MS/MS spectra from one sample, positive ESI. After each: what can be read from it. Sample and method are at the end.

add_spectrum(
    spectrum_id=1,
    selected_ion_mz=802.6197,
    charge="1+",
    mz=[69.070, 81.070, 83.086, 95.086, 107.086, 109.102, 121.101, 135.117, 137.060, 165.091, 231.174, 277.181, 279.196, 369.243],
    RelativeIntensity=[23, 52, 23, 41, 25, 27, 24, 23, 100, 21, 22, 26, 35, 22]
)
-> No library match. No confident formula. Fragments with one fitting formula: 135.117 C10H15+, 121.101 C9H13+, 109.102 C8H13+, 107.086 C8H11+, 95.086 C7H11+, 83.086 C6H11+, 81.070 C6H9+, 69.070 C5H9+. Eluted at 8.8 min.

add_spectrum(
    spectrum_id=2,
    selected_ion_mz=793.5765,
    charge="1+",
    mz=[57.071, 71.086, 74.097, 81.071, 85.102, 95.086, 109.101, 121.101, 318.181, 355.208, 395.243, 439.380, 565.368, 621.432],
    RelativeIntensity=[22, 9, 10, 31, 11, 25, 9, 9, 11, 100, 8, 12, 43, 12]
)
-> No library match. No confident formula. Fragments with one fitting formula: 121.101 C9H13+, 109.101 C8H13+, 95.086 C7H11+, 85.102 C6H13+, 81.071 C6H9+, 74.097 C4H12N+, 71.086 C5H11+. Eluted at 9.8 min.

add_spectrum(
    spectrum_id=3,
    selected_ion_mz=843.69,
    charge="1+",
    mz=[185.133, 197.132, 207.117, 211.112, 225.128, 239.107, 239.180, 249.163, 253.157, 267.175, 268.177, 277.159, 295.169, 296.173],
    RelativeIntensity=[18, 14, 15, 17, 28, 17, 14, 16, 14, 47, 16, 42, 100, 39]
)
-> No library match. No confident formula. Eluted at 9.6 min.

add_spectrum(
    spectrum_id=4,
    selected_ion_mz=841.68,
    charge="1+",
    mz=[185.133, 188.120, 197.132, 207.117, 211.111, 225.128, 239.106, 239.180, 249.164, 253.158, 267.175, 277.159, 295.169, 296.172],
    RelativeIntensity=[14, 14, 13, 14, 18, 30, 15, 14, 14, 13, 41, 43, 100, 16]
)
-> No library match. No confident formula. Eluted at 9.6 min.

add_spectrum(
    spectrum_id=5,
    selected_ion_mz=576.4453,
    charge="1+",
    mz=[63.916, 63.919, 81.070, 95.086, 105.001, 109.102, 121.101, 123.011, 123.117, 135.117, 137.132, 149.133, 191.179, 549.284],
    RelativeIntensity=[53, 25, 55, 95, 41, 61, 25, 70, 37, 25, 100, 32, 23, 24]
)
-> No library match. No confident formula. Fragments with one fitting formula: 149.133 C11H17+, 137.132 C10H17+, 135.117 C10H15+, 123.117 C9H15+, 121.101 C9H13+, 109.102 C8H13+, 95.086 C7H11+, 81.070 C6H9+. Eluted at 9.0 min.

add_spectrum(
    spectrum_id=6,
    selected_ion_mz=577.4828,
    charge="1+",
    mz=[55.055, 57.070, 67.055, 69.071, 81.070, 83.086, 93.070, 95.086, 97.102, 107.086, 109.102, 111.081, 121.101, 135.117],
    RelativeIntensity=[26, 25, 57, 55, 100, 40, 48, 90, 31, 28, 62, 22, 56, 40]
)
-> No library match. No confident formula. Fragments with one fitting formula: 135.117 C10H15+, 121.101 C9H13+, 111.081 C7H11O+, 109.102 C8H13+, 107.086 C8H11+, 97.102 C7H13+, 95.086 C7H11+, 93.070 C7H9+, 83.086 C6H11+, 81.070 C6H9+, 67.055 C5H7+, 57.070 C4H9+. Eluted at 8.7 min.

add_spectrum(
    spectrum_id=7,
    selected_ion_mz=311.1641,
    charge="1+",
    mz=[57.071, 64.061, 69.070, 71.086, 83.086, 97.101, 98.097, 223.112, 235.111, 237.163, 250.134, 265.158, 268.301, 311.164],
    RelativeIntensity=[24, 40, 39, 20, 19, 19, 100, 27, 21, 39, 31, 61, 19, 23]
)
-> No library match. No confident formula. Fragments with one fitting formula: 98.097 C6H12N+, 97.101 C7H13+, 83.086 C6H11+, 71.086 C5H11+, 69.070 C5H9+. Eluted at 9.2 min.

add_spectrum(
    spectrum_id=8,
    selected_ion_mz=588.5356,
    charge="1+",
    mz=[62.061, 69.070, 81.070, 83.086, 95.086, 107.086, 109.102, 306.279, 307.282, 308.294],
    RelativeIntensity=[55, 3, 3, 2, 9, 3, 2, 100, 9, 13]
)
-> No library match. No confident formula. Fragments with one fitting formula: 95.086 C7H11+, 62.061 C2H8NO+. Eluted at 10.5 min.

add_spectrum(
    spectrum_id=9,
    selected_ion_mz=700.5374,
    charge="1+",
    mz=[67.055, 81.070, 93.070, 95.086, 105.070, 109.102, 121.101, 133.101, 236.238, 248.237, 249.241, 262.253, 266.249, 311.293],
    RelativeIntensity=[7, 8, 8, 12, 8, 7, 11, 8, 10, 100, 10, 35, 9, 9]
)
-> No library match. No confident formula. Fragments with one fitting formula: 133.101 C10H13+, 121.101 C9H13+, 109.102 C8H13+, 105.070 C8H9+, 95.086 C7H11+, 93.070 C7H9+, 81.070 C6H9+, 67.055 C5H7+. Eluted at 8.7 min.

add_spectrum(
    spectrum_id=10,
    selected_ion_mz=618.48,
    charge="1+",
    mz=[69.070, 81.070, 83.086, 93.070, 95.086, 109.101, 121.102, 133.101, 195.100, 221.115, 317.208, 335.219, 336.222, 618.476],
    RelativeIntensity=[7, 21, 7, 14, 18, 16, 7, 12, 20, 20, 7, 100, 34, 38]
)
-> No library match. No confident formula. Fragments with one fitting formula: 133.101 C10H13+, 121.102 C9H13+, 109.101 C8H13+, 95.086 C7H11+, 93.070 C7H9+, 83.086 C6H11+, 81.070 C6H9+, 69.070 C5H9+. Eluted at 8.8 min.

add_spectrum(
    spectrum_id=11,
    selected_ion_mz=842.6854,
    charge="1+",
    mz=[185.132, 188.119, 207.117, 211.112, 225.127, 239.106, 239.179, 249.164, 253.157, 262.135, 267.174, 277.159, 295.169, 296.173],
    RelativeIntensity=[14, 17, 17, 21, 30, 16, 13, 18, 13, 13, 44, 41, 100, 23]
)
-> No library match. No confident formula. Eluted at 9.6 min.

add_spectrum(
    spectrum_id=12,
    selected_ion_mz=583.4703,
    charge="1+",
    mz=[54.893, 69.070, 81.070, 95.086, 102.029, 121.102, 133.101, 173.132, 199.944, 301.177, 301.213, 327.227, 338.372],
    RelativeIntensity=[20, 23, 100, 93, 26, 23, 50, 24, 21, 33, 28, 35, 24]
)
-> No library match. No confident formula. Fragments with one fitting formula: 173.132 C13H17+, 133.101 C10H13+, 121.102 C9H13+, 95.086 C7H11+, 81.070 C6H9+, 69.070 C5H9+. Eluted at 10.1 min.

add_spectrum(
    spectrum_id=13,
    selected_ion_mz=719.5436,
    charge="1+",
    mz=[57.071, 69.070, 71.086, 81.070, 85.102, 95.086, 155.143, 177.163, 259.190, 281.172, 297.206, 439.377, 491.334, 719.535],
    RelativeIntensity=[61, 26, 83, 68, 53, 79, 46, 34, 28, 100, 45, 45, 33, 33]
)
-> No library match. No confident formula. Fragments with one fitting formula: 155.143 C10H19O+, 95.086 C7H11+, 85.102 C6H13+, 81.070 C6H9+, 71.086 C5H11+, 69.070 C5H9+. Eluted at 10.1 min.

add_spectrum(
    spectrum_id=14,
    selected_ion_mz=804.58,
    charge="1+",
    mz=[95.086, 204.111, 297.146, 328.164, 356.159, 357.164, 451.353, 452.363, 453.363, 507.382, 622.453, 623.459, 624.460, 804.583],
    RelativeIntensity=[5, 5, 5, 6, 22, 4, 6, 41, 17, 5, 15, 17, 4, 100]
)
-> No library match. No confident formula. Fragments with one fitting formula: 95.086 C7H11+. Eluted at 9.8 min.

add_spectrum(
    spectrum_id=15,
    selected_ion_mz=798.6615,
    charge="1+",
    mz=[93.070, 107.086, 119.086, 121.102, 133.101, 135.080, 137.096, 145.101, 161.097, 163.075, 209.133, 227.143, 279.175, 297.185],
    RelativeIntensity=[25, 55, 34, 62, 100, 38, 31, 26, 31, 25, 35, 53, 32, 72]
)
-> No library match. No confident formula. Fragments with one fitting formula: 145.101 C11H13+, 135.080 C9H11O+, 133.101 C10H13+, 121.102 C9H13+, 119.086 C9H11+, 107.086 C8H11+, 93.070 C7H9+. Eluted at 9.7 min.

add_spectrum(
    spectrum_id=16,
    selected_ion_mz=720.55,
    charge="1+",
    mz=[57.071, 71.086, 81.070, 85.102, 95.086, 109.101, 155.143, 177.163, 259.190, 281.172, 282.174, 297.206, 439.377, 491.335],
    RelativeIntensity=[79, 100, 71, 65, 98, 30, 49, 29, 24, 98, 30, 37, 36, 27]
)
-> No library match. No confident formula. Fragments with one fitting formula: 155.143 C10H19O+, 109.101 C8H13+, 95.086 C7H11+, 85.102 C6H13+, 81.070 C6H9+, 71.086 C5H11+, 57.071 C4H9+. Eluted at 10.1 min.

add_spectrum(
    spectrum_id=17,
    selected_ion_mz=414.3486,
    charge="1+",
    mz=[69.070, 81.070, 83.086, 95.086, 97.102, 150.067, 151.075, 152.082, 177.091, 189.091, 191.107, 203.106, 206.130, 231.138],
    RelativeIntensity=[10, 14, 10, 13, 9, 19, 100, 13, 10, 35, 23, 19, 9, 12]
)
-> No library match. No confident formula. Fragments with one fitting formula: 152.082 C7H10N3O+, 97.102 C7H13+, 95.086 C7H11+, 83.086 C6H11+, 81.070 C6H9+, 69.070 C5H9+. Eluted at 9.0 min.

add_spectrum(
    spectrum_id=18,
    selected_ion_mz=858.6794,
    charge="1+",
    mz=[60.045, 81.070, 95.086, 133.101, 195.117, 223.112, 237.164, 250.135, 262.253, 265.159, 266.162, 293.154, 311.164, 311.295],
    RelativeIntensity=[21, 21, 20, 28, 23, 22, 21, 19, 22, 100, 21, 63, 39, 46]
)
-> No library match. No confident formula. Fragments with one fitting formula: 133.101 C10H13+, 95.086 C7H11+, 81.070 C6H9+, 60.045 C2H6NO+. Eluted at 9.2 min.

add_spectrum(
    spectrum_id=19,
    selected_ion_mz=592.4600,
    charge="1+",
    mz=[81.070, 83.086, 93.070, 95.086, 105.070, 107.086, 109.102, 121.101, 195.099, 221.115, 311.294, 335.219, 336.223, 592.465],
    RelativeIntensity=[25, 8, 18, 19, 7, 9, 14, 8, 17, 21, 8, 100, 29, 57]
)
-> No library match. No confident formula. Fragments with one fitting formula: 121.101 C9H13+, 109.102 C8H13+, 107.086 C8H11+, 105.070 C8H9+, 95.086 C7H11+, 93.070 C7H9+, 83.086 C6H11+, 81.070 C6H9+. Eluted at 8.7 min.

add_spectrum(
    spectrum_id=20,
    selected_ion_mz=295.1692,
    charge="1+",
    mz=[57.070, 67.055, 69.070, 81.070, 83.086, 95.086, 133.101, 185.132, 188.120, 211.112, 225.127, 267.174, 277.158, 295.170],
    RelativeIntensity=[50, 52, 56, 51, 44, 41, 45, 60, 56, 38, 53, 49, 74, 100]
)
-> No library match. No confident formula. Fragments with one fitting formula: 133.101 C10H13+, 95.086 C7H11+, 83.086 C6H11+, 81.070 C6H9+, 69.070 C5H9+, 67.055 C5H7+, 57.070 C4H9+. Eluted at 8.8 min.

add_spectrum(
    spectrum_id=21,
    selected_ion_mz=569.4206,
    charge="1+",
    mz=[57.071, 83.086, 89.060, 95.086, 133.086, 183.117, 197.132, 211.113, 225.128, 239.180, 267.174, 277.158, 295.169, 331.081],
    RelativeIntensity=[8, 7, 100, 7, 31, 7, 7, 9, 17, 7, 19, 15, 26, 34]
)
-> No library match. No confident formula. Fragments with one fitting formula: 133.086 C6H13O3+, 95.086 C7H11+, 89.060 C4H9O2+, 83.086 C6H11+. Eluted at 8.6 min.

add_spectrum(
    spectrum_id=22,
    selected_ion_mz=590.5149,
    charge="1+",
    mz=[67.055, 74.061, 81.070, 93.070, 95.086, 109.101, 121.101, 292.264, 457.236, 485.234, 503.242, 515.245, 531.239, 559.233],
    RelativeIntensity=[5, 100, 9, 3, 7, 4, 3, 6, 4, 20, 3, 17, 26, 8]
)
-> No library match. No confident formula. Fragments with one fitting formula: 95.086 C7H11+, 81.070 C6H9+, 74.061 C3H8NO+. Eluted at 9.5 min.

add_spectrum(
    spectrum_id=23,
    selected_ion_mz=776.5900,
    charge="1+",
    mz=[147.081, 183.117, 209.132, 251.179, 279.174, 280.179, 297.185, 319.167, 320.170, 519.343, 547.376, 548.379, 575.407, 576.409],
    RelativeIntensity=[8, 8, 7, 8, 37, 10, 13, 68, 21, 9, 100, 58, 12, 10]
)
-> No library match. No confident formula. Eluted at 9.7 min.

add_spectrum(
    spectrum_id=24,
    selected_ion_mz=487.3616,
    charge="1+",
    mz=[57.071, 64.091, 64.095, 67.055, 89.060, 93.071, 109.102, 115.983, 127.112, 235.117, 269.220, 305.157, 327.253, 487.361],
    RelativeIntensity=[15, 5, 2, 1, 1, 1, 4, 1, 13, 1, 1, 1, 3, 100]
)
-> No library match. No confident formula. Fragments with one fitting formula: 127.112 C8H15O+, 109.102 C8H13+. Eluted at 8.7 min.

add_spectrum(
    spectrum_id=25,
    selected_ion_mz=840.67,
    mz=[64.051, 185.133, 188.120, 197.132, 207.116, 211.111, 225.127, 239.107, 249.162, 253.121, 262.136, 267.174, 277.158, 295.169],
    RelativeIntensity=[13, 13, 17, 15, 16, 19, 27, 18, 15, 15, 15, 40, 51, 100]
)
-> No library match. No confident formula. Eluted at 9.6 min.

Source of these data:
Sample origin: Euphorbiaceae
Acquired on: Q-Exactive Plus
Preparation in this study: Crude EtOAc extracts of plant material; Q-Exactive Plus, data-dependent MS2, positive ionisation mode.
Method: Q-Exactive Plus, ddMS2, positive mode
Extract: ethyl acetate
Material: plant crude extract
Setting: New Caledonia
Data set: New Caledonian Euphorbiaceae part1
Keywords: euphorbiaceae, new-caledonia
